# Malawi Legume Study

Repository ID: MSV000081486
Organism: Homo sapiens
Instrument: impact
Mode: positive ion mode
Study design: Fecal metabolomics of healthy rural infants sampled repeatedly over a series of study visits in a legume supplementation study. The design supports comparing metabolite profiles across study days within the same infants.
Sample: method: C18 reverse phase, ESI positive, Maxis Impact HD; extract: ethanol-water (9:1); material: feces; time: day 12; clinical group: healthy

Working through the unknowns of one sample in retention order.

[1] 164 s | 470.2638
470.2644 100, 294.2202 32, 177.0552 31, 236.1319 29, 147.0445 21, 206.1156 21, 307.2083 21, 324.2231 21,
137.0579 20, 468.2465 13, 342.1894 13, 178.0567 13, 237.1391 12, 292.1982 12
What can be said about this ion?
Ion C26H36N3O5+, likely [M+H]+ of C26H35N3O5; structure open. A better scan would help confirm this.
Peak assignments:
470.2644 C26H36N3O5+ (precursor)
342.1894 C24H24NO+
307.2083 C22H27O+
237.1391 C16H17N2+
177.0552 C10H9O3+
147.0445 C9H7O2+

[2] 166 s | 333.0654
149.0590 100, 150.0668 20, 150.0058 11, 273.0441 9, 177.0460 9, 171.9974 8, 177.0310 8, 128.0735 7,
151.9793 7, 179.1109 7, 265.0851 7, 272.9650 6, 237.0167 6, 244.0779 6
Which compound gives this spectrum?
Likely Sulfadoxine, COc1ncnc(NS(=O)(=O)c2ccc(N)cc2)c1OC (C12H14N4O4S, [M+Na]+). Likely class: Benzene and substituted derivatives. This ion alone may not settle the call.
Peak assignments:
150.0668 C7H8N3O+

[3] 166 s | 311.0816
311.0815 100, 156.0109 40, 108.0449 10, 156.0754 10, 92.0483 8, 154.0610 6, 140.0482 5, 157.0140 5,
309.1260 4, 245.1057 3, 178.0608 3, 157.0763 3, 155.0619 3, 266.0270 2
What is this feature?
Likely Sulfadoxine, COc1ncnc(NS(=O)(=O)c2ccc(N)cc2)c1OC (C12H14N4O4S, [M+H]+). Likely class: Benzene and substituted derivatives.
Structure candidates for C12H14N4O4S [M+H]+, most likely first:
Sulfadoxine, COc1ncnc(NS(=O)(=O)c2ccc(N)cc2)c1OC (81%)
Sulfadimethoxine, COc1cc(NS(=O)(=O)c2ccc(N)cc2)nc(OC)n1 (15%)
something else (4%)
Peak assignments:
311.0815 C12H15N4O4S+ (precursor)
245.1057 C12H13N4O2+
178.0608 C8H8N3O2+
156.0754 C6H10N3O2+ (piece *Nc1ncnc(OC)c1OC)
156.0109 C6H6NO2S+ (piece *S(=O)(=O)c1ccc(N)cc1)
154.0610 C6H8N3O2+ (piece *Nc1ncnc(OC)c1OC)
108.0449 C6H6NO+
92.0483 C6H6N+ (piece *c1ccc(N)cc1)

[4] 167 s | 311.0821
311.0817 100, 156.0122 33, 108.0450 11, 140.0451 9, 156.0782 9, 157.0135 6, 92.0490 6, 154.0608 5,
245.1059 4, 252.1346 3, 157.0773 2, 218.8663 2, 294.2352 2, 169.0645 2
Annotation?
Likely Sulfadoxine, COc1ncnc(NS(=O)(=O)c2ccc(N)cc2)c1OC (C12H14N4O4S, [M+H]+).
Structure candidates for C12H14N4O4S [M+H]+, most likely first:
Sulfadoxine, COc1ncnc(NS(=O)(=O)c2ccc(N)cc2)c1OC (81%)
Sulfadimethoxine, COc1cc(NS(=O)(=O)c2ccc(N)cc2)nc(OC)n1 (16%)
something else (3%)
Peak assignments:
311.0817 C12H15N4O4S+ (precursor)
245.1059 C12H13N4O2+
157.0773 C10H9N2+
156.0122 C6H6NO2S+ (piece *S(=O)(=O)c1ccc(N)cc1)
154.0608 C6H8N3O2+ (piece *Nc1ncnc(OC)c1OC)
140.0451 C5H6N3O2+
108.0450 C6H6NO+
92.0490 C6H6N+ (piece *c1ccc(N)cc1)

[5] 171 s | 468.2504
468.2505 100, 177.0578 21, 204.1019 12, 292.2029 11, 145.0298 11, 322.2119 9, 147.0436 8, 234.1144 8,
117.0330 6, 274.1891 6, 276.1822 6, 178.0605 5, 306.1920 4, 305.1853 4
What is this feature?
Tentatively COc1cc(C=CC(=O)NCCCCNCCCNC(=O)C=Cc2ccc(O)cc2)ccc1O or a related isomer (C26H33N3O5, [M+H]+).
Structure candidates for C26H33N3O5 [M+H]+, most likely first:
COc1cc(C=CC(=O)NCCCCNCCCNC(=O)C=Cc2ccc(O)cc2)ccc1O (20%)
COc1cc(C=CC(=O)N(CCCN)CCCCNC(=O)C=Cc2ccc(O)cc2)ccc1O (10%)
COc1cc(C=CC(=O)NCCCNCCCCNC(=O)C=Cc2ccc(O)cc2)ccc1O (8%)
COc1cc(C=CC(=O)NCCCN(CCCCN)C(=O)C=Cc2ccc(O)cc2)ccc1O (8%)
COc1cc(C=CC(=O)N(CCCCN)CCCNC(=O)C=Cc2ccc(O)cc2)ccc1O (7%)
something else (47%)
Peak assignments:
468.2505 C26H34N3O5+ (precursor)
322.2119 C17H28N3O3+
305.1853 C17H25N2O3+
276.1822 C13H26NO5+
234.1144 C13H16NO3+
204.1019 C12H14NO2+
147.0436 C9H7O2+
145.0298 C9H5O2+
117.0330 C8H5O+

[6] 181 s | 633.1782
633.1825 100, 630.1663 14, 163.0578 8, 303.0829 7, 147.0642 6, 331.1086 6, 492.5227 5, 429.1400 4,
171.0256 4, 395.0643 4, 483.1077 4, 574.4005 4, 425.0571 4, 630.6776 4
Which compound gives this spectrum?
Ion formula C28H34NaO15+; adduct and structure open. A better scan would help confirm this.
Structure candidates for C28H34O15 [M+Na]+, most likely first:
Hesperidin, COc1ccc(C2CC(=O)c3c(O)cc(OC4OC(COC5OC(C)C(O)C(O)C5O)C(O)C(O)C4O)cc3O2)cc1O (9%)
Neohesperidin, COc1ccc(C2CC(=O)c3c(O)cc(OC4OC(CO)C(O)C(O)C4OC4OC(C)C(O)C(O)C4O)cc3O2)cc1O (3%)
something else (88%)
Peak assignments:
395.0643 C17H15O11+
171.0256 C5H8NaO5+
147.0642 C6H11O4+

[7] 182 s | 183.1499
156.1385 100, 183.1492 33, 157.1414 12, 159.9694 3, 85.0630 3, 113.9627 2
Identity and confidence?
Ion C10H19N2O+, likely [M+H]+ of C10H18N2O; structure open. A better scan would help confirm this.
Peak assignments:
183.1492 C10H19N2O+ (precursor)
156.1385 C9H18NO+

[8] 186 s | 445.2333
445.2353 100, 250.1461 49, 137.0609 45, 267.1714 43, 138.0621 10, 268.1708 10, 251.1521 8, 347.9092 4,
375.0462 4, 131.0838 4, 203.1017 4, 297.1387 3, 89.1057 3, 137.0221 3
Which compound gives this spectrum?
Ion C24H33N2O6+, likely [M+H]+ of C24H32N2O6; structure open.
Structure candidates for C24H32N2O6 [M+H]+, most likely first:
JBIR-94, COc1cc(CCC(=O)NCCCCNC(=O)CCc2ccc(O)c(OC)c2)ccc1O (44%)
something else (56%)
Peak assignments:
445.2353 C24H33N2O6+ (precursor)
297.1387 C21H17N2+
268.1708 C18H22NO+
203.1017 C8H15N2O4+
137.0609 C8H9O2+
137.0221 C7H5O3+
131.0838 C10H11+
89.1057 C4H13N2+

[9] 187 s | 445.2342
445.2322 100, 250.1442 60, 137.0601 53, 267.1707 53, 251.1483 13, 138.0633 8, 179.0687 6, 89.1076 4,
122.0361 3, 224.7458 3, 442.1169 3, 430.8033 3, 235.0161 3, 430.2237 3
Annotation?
Tentatively JBIR-94, COc1cc(CCC(=O)NCCCCNC(=O)CCc2ccc(O)c(OC)c2)ccc1O (C24H32N2O6, [M+H]+). Likely class: Phenols.
Structure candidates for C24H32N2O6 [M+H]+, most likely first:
JBIR-94, COc1cc(CCC(=O)NCCCCNC(=O)CCc2ccc(O)c(OC)c2)ccc1O (51%)
something else (49%)
Peak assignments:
445.2322 C24H33N2O6+ (precursor)
267.1707 C14H23N2O3+
250.1442 C14H20NO3+
179.0687 C10H11O3+
137.0601 C8H9O2+
89.1076 C4H13N2+

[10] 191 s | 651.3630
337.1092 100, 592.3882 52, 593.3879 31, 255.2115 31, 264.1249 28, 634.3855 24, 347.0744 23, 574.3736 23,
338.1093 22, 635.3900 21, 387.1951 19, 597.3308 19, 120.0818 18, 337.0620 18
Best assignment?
Ion C32H51N4O10+, likely [M+H]+ of C32H50N4O10; structure open. A better scan would help confirm this.
Structure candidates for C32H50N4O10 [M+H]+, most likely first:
CC(C)CC(NC(=O)C(Cc1ccccc1)NCC(=O)C(O)C(O)C(O)CO)C(=O)NC(CC(C)C)C(=O)N1CCCC1C(=O)O (in silico) (14%)
something else (86%)
Peak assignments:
597.3308 C32H45N4O7+
338.1093 C12H20NO10+
264.1249 C14H18NO4+
255.2115 C19H27+
120.0818 C8H10N+

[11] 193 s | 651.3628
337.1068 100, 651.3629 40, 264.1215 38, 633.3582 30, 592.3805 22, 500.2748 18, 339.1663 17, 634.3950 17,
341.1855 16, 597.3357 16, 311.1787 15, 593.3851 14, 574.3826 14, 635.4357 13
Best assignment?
Ion C32H51N4O10+, likely [M+H]+ of C32H50N4O10; structure open. A better scan would help confirm this.
Structure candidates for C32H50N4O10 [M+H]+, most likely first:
CC(C)CC(NC(=O)C(Cc1ccccc1)NCC(=O)C(O)C(O)C(O)CO)C(=O)NC(CC(C)C)C(=O)N1CCCC1C(=O)O (in silico) (13%)
something else (87%)
Peak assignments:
651.3629 C32H51N4O10+ (precursor)
500.2748 C27H38N3O6+

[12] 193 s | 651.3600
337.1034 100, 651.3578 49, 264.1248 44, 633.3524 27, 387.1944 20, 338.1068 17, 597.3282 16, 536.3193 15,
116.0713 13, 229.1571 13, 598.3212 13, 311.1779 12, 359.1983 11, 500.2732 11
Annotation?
Ion C32H51N4O10+, likely [M+H]+ of C32H50N4O10; structure open. A better scan would help confirm this.
Structure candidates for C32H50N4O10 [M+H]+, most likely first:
CC(C)CC(NC(=O)C(Cc1ccccc1)NCC(=O)C(O)C(O)C(O)CO)C(=O)NC(CC(C)C)C(=O)N1CCCC1C(=O)O (in silico) (13%)
something else (87%)
Peak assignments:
651.3578 C32H51N4O10+ (precursor)
633.3524 C32H49N4O9+
597.3282 C32H45N4O7+
500.2732 C27H38N3O6+
264.1248 C14H18NO4+
116.0713 C5H10NO2+

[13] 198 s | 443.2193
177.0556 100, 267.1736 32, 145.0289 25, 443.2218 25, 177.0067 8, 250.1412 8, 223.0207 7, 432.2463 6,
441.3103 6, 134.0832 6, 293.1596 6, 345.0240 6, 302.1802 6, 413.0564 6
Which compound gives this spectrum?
Ion formula C24H31N2O6+; adduct and structure open. A better scan would help confirm this.
Peak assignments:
177.0556 C10H9O3+
145.0289 C9H5O2+

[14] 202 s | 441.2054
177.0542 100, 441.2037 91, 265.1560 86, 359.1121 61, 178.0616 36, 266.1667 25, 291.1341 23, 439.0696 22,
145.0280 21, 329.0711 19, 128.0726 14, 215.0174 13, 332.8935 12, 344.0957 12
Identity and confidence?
Likely Diferuloyl putrescine, COc1cc(C=CC(=O)NCCCCNC(=O)C=Cc2ccc(O)c(OC)c2)ccc1O or a close isomer (C24H28N2O6, [M+H]+).
Structure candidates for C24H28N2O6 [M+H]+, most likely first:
Diferuloyl putrescine, COc1cc(C=CC(=O)NCCCCNC(=O)C=Cc2ccc(O)c(OC)c2)ccc1O (47%)
COc1ccc(C=CC(=O)NCCCCNC(=O)C=Cc2ccc(OC)c(O)c2)cc1O (10%)
COc1cc(C=CC(=O)NCCCCNC(=O)C=Cc2cccc(O)c2OC)ccc1O (3%)
something else (40%)
Peak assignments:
441.2037 C24H29N2O6+ (precursor)
291.1341 C15H19N2O4+
177.0542 C10H9O3+
145.0280 C9H5O2+

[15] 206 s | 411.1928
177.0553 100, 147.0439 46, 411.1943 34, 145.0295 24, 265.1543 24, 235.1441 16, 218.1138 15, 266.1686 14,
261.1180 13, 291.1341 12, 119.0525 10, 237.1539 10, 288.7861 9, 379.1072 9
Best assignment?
Ion formula probably C23H27N2O5+.
Structure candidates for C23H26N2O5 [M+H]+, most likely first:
COc1cc(C=CC(=O)NCCCCNC(=O)C=Cc2ccc(O)cc2)ccc1O (40%)
something else (60%)
Peak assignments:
411.1943 C23H27N2O5+ (precursor)
291.1341 C15H19N2O4+
265.1543 C14H21N2O3+
235.1441 C13H19N2O2+
177.0553 C10H9O3+
147.0439 C9H7O2+
145.0295 C9H5O2+

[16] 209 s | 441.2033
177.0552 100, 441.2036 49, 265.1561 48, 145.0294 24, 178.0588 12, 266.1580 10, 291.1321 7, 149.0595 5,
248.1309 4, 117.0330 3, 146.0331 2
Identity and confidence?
Tentatively Diferuloyl putrescine, COc1cc(C=CC(=O)NCCCCNC(=O)C=Cc2ccc(O)c(OC)c2)ccc1O (C24H28N2O6, [M+H]+). Likely class: Cinnamic acids and derivatives. A better scan would help confirm this.
Structure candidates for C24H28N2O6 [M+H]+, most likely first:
Diferuloyl putrescine, COc1cc(C=CC(=O)NCCCCNC(=O)C=Cc2ccc(O)c(OC)c2)ccc1O (50%)
COc1cc(C=CC(=O)N(CCCCN)C(=O)C=Cc2ccc(O)c(OC)c2)ccc1O (3%)
COc1ccc(C=CC(=O)NCCCCNC(=O)C=Cc2ccc(OC)c(O)c2)cc1O (3%)
something else (44%)
Peak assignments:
441.2036 C24H29N2O6+ (precursor)
291.1321 C15H19N2O4+
177.0552 C10H9O3+
149.0595 C9H9O2+
145.0294 C9H5O2+

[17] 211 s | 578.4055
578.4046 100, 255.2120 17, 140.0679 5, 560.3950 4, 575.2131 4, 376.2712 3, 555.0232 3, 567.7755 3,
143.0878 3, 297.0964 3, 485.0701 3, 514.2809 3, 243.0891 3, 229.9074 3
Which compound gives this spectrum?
Ion formula probably C33H56NO7+. A better scan would help confirm this.

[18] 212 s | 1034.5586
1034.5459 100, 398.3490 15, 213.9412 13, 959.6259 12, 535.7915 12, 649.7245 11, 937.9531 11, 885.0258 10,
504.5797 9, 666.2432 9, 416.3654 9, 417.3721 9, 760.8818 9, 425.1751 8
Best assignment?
Ion formula probably C50H84NO21+.

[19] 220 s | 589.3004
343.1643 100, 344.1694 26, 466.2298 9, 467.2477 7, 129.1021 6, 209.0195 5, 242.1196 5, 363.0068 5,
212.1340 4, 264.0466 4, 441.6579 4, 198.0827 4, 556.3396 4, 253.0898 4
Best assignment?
Tentatively C=CC1=C(C)C(CC2=NC(=Cc3[nH]c(CC4NC(=O)C(C)=C4CC)c(C)c3CCC(=O)O)C(CCC(=O)O)=C2C)NC1=O (C33H40N4O6, [M+H]+).
Structure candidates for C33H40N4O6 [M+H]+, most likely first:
C=CC1=C(C)C(CC2=NC(=Cc3[nH]c(CC4NC(=O)C(C)=C4CC)c(C)c3CCC(=O)O)C(CCC(=O)O)=C2C)NC1=O (54%)
something else (46%)
Peak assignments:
466.2298 C26H32N3O5+
242.1196 C15H16NO2+
209.0195 C8H5N2O5+
129.1021 C6H13N2O+

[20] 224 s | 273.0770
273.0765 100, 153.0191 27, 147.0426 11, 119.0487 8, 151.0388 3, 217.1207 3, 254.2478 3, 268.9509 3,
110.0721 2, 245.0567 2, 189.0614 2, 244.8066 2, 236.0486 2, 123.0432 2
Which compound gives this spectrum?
Ion C15H13O5+, likely [M+H]+ of C15H12O5; structure open.
Structure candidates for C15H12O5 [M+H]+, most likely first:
Naringenin chalcone, O=C(C=Cc1ccc(O)cc1)c1c(O)cc(O)cc1O (28%)
5,7,3'-Trihydroxyflavanone, O=C1CC(c2cccc(O)c2)Oc2cc(O)cc(O)c21 (9%)
naringenin, O=C1CC(c2ccc(O)cc2)Oc2cc(O)cc(O)c21 (4%)
something else (59%)
Peak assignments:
273.0765 C15H13O5+ (precursor)
153.0191 C7H5O4+
151.0388 C8H7O3+
147.0426 C9H7O2+
123.0432 C7H7O2+
119.0487 C8H7O+

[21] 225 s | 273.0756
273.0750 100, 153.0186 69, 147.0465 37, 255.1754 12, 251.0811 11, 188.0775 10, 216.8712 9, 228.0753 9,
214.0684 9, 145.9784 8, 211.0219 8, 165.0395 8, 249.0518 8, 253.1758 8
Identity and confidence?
Ion formula C15H13O5+; adduct and structure open.

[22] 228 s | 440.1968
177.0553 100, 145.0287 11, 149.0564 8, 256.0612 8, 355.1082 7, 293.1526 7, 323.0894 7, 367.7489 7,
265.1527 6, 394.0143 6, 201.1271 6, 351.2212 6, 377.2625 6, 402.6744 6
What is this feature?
Ion formula probably C21H30NO9+. A better scan would help confirm this.
Peak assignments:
323.0894 C19H15O5+
293.1526 C20H21O2+
201.1271 C14H17O+
177.0553 C10H9O3+
145.0287 C9H5O2+

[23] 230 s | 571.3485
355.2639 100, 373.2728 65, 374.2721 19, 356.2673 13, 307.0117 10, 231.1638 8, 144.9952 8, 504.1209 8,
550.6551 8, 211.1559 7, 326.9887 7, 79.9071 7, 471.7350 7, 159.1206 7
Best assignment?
Ion formula C30H51O10+; adduct and structure open. A better scan would help confirm this. Much of the strong signal is not assigned to this ion.

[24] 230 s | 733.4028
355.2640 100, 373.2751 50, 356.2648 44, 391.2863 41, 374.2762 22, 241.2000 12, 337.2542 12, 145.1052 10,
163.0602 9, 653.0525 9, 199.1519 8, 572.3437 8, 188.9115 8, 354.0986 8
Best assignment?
Ion formula probably C36H61O15+.
Structure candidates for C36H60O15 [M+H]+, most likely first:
CC(CCC(=O)O)C1CCC2C3C(OC4OC(CO)C(O)C(O)C4O)CC4CC(O)CCC4(C)C3CC(OC3OC(CO)C(O)C(O)C3O)C12C (15%)
CC(CCC(=O)OC1OC(COC2OC(CO)C(O)C(O)C2O)C(O)C(O)C1O)C1CCC2C3C(O)CC4CC(O)CCC4(C)C3CC(O)C12C (in silico) (3%)
something else (82%)
Peak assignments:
391.2863 C24H39O4+
373.2751 C24H37O3+
355.2640 C24H35O2+
337.2542 C24H33O+
163.0602 C6H11O5+

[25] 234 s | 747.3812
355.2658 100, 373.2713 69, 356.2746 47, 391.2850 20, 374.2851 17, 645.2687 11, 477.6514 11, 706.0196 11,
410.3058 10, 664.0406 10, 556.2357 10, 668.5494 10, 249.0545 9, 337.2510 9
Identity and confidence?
Ion formula probably C36H59O16+.
Peak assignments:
645.2687 C30H45O15+
391.2850 C24H39O4+
373.2713 C24H37O3+
355.2658 C24H35O2+
337.2510 C24H33O+
249.0545 C16H9O3+

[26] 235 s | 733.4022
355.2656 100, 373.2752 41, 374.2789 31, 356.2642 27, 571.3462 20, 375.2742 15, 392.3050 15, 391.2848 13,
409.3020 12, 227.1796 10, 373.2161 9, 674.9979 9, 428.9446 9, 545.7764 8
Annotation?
Ion formula probably C36H61O15+.
Structure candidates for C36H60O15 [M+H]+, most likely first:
CC(CCC(=O)O)C1CCC2C3C(OC4OC(CO)C(O)C(O)C4O)CC4CC(O)CCC4(C)C3CC(OC3OC(CO)C(O)C(O)C3O)C12C (14%)
CC(CCC(=O)OCC1(OC2OC(CO)C(O)C(O)C2O)OC(CO)C(O)C1O)C1CCC2C3C(O)CC4CC(O)CCC4(C)C3CC(O)C12C (4%)
CC(CCC(=O)OC1OC(COC2OC(CO)C(O)C(O)C2O)C(O)C(O)C1O)C1CCC2C3C(O)CC4CC(O)CCC4(C)C3CC(O)C12C (in silico) (3%)
something else (79%)
Peak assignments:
571.3462 C30H51O10+
391.2848 C24H39O4+
375.2742 C20H39O6+
373.2752 C24H37O3+
373.2161 C26H29O2+
355.2656 C24H35O2+
227.1796 C17H23+

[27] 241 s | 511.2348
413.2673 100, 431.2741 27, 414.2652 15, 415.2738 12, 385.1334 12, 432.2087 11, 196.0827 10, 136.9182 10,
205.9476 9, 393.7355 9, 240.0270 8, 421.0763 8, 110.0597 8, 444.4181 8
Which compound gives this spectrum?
Ion formula probably C24H40NaO8S+.
Peak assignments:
431.2741 C24H40NaO5+
413.2673 C24H38NaO4+

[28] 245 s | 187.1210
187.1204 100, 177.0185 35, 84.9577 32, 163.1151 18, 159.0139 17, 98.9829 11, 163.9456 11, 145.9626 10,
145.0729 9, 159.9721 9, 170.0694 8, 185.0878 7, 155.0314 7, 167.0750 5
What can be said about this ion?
Ion formula C10H16N2Na+; adduct and structure open. This ion alone may not settle the call. Much of the strong signal is not assigned to this ion.

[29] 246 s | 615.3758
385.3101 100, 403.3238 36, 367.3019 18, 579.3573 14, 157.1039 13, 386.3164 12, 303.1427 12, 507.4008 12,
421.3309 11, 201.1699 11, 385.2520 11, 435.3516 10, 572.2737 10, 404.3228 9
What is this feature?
Ion C32H55O11+, likely [M+H]+ of C32H54O11; structure open. Likely class: Steroids and steroid derivatives.
Structure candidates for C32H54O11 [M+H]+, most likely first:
CC(O)C(O)CCC(C)C1CCC2C3C(O)CC4CC(OC5OC(C(=O)O)C(O)C(O)C5O)CCC4(C)C3CC(O)C12C (in silico) (11%)
something else (89%)
Peak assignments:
579.3573 C32H51O9+
435.3516 C27H47O4+
421.3309 C26H45O4+
403.3238 C26H43O3+
385.3101 C26H41O2+
303.1427 C14H23O7+
